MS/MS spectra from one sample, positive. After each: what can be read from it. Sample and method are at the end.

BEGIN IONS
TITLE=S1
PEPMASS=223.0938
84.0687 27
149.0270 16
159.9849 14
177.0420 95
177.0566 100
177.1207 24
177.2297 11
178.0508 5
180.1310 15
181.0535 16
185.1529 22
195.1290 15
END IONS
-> The ion is C12H15O4+. This scan alone may not settle the call. Much of the strong signal is not assigned to this ion. Retention time: 283 s.

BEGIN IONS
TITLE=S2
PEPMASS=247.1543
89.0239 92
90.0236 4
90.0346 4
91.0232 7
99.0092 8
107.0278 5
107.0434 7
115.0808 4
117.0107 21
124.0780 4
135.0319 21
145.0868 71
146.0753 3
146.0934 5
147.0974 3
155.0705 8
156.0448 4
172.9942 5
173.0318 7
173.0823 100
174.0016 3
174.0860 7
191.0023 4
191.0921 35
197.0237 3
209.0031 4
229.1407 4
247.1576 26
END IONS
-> [M+H]+ of C12H22O5, probably dibutyl (s)-malate, CCCCOC(=O)CC(O)C(=O)OCCCC. Retention time: 290 s.
Peak formulas, by exact mass: 191.0921 = C8H15O5+ (C4H8 lost); 173.0823 = C8H13O4+ (C4H10O lost); 145.0868 = C7H13O3+; 99.0092 = C4H3O3+; 89.0239 = C3H5O3+
Candidates for C12H22O5 [M+H]+, with the chance of each: dibutyl (s)-malate, CCCCOC(=O)CC(O)C(=O)OCCCC: 71%; other: 29%

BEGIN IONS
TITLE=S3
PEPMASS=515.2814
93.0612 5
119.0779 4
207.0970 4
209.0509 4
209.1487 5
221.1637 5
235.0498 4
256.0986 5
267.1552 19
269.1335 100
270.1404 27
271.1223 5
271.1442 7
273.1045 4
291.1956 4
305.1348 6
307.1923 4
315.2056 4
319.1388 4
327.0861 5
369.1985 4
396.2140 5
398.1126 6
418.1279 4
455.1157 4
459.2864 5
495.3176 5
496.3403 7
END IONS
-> [2M+Na]+ of C12H22O5, probably dibutyl (s)-malate, CCCCOC(=O)CC(O)C(=O)OCCCC. This ion alone may not settle the call. Retention time: 291 s.
Peak formulas, by exact mass: 291.1956 = C16H28NaO3+; 267.1552 = C13H24NaO4+; 209.1487 = C11H22NaO2+

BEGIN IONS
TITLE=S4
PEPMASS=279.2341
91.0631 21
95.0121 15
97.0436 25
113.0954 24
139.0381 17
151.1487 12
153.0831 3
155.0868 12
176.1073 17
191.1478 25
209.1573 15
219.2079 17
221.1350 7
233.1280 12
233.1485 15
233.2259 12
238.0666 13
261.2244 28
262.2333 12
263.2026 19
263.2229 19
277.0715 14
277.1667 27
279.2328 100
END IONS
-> Best ion formula, uncertain: C18H31O2+. This scan alone may not settle the call. Retention time: 292 s.

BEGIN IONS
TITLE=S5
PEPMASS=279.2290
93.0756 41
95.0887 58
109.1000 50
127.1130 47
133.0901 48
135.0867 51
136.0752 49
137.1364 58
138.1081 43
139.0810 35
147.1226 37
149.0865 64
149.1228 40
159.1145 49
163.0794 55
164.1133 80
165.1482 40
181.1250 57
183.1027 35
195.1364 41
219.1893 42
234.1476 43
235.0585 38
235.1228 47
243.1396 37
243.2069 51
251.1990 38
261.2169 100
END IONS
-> Best ion formula, uncertain: C18H31O2+. This scan alone may not settle the call. Much of the strong signal is not assigned to this ion. Retention time: 294 s.

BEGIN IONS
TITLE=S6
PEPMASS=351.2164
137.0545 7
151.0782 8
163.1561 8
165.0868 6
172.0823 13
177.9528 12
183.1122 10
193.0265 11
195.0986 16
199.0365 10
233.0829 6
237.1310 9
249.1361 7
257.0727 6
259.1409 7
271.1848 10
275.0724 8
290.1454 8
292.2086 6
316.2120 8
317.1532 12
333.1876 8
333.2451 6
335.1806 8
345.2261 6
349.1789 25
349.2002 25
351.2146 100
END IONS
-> Fragments with one fitting formula: 163.1561 C6H19N4O+. Retention time: 295 s.

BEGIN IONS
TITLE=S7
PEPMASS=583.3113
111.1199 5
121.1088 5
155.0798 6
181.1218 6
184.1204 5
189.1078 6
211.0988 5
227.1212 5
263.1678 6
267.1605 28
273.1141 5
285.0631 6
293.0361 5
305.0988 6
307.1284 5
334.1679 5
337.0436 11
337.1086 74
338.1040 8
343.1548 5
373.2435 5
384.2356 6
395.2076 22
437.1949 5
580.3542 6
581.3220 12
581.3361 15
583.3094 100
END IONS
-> Best ion formula, uncertain: C28H48NaO11+. Retention time: 298 s.
Peak formulas, by exact mass: 583.3094 = precursor; 437.1949 = C17H34NaO11+; 337.1086 = C11H22NaO10+; 285.0631 = C12H13O8+; 273.1141 = C16H17O4+; 267.1605 = C15H23O4+; 211.0988 = C11H15O4+

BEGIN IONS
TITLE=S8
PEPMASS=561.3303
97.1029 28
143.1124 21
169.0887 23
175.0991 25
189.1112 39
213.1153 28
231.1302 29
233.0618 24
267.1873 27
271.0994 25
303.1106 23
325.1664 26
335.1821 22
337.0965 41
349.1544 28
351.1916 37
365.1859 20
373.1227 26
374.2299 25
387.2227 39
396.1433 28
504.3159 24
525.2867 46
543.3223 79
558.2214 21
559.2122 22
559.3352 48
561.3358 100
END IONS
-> Losses from the precursor: H2O to 543.3223. Fragments with one fitting formula: 97.1029 C7H13+. Retention time: 299 s.

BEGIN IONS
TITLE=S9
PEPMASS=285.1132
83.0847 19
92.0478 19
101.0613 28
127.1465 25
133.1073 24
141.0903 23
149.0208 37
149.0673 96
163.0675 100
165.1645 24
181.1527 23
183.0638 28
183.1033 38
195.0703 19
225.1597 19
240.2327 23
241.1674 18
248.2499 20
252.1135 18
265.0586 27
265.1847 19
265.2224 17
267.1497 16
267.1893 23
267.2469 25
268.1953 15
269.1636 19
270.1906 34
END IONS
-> Best ion formula, uncertain: C17H17O4+. This scan alone may not settle the call. Much of the strong signal is not assigned to this ion. Retention time: 300 s.

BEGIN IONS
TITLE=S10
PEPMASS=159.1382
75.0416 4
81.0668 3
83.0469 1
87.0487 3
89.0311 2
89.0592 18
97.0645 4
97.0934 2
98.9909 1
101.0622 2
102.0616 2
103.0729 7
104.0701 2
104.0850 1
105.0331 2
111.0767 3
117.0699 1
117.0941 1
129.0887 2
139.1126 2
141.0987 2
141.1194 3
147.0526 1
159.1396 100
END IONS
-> Ion C9H19O2+, likely [M+H]+ of C9H18O2; structure open. Retention time: 302 s.

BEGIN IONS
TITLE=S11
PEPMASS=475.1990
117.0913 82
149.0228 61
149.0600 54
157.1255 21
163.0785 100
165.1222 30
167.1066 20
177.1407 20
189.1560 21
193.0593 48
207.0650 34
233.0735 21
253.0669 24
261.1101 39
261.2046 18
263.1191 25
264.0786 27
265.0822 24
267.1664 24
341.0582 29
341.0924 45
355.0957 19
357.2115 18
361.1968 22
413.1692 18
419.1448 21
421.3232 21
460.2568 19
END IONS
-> Best ion formula, uncertain: C25H31O9+. This ion alone may not settle the call. Much of the strong signal is not assigned to this ion. Retention time: 306 s.

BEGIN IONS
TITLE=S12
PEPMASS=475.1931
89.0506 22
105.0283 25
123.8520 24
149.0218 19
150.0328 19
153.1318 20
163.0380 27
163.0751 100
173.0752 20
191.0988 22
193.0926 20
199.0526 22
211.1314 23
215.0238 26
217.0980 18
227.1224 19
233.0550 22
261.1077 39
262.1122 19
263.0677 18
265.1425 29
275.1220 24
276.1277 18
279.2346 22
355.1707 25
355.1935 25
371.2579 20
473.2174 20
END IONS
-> Best ion formula, uncertain: C25H31O9+. This ion alone may not settle the call. Much of the strong signal is not assigned to this ion. Retention time: 307 s.

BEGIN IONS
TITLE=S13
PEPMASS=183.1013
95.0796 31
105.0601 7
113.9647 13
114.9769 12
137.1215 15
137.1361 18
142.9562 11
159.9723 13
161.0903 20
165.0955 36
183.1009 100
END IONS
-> Best ion formula, uncertain: C10H15O3+. This scan alone may not settle the call. Much of the strong signal is not assigned to this ion. Retention time: 307 s.

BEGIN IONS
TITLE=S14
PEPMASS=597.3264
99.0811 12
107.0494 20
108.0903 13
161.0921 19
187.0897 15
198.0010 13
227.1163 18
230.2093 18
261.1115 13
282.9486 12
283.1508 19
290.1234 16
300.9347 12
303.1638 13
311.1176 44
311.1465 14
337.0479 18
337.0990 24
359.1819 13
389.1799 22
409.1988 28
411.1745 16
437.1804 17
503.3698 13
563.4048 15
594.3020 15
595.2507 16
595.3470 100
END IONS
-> Best ion formula, uncertain: C29H50NaO11+. This ion alone may not settle the call. Retention time: 310 s.

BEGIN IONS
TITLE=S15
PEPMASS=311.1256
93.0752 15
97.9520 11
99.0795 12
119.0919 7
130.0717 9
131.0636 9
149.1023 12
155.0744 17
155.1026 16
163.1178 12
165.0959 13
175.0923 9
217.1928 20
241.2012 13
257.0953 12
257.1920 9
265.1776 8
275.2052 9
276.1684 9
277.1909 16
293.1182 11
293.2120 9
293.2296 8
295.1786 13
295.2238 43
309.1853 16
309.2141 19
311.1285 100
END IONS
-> Losses from the precursor: H2O to 293.1182, 3 H2O to 257.0953, C6H12O6 to 131.0636. Retention time: 311 s.

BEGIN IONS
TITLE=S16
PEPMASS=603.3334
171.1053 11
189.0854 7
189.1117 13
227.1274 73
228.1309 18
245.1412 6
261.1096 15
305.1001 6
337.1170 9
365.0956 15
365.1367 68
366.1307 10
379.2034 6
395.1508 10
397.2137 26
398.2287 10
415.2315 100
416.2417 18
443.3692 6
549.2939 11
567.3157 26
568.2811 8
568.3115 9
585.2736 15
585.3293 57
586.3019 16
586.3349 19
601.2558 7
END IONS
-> Best ion formula, uncertain: C30H51O12+. Retention time: 312 s.
Peak formulas, by exact mass: 585.3293 = C30H49O11+ (H2O lost); 567.3157 = C30H47O10+ (2 H2O lost); 549.2939 = C26H45O12+ (C4H6 lost); 415.2315 = C21H35O8+; 395.1508 = C16H27O11+; 305.1001 = C16H17O6+; 261.1096 = C15H17O4+; 227.1274 = C12H19O4+; 189.1117 = C9H17O4+

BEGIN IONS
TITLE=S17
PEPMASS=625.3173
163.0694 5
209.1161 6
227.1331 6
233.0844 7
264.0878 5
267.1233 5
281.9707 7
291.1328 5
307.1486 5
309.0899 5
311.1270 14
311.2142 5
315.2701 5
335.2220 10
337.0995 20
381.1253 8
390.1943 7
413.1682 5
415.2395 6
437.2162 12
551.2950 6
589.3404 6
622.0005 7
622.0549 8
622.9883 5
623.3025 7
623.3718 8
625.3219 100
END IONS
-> Best ion formula, uncertain: C30H50NaO12+. Retention time: 314 s.
Peak formulas, by exact mass: 625.3219 = precursor; 413.1682 = C16H29O12+; 315.2701 = C22H35O+

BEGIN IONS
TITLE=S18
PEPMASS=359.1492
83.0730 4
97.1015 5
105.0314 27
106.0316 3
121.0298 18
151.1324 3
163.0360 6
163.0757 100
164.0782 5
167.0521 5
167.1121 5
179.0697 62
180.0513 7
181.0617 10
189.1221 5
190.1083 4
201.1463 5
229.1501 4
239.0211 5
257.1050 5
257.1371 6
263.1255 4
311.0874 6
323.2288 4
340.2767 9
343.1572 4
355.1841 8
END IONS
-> Ion C20H23O6+, likely [M+H]+ of C20H22O6; structure open. This scan alone may not settle the call. Retention time: 314 s.
Peak formulas, by exact mass: 179.0697 = C10H11O3+; 163.0757 = C10H11O2+; 121.0298 = C7H5O2+; 97.1015 = C7H13+

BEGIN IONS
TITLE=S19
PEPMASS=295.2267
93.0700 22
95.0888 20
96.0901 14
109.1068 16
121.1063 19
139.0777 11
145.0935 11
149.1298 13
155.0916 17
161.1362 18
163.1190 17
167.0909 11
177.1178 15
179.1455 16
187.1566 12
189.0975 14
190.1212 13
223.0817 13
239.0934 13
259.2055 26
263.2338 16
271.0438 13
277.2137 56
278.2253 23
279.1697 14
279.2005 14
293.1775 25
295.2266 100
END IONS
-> The ion is C18H31O3+. Much of the strong signal is not assigned to this ion. Retention time: 319 s.

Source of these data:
Source given for the study: environmental samples
Acquired on: maXis
Material: soil swab near human cadaver
Treatment: cadaver decomposition
Method: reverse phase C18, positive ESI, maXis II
Setting: semi-arid steppe facility
Title: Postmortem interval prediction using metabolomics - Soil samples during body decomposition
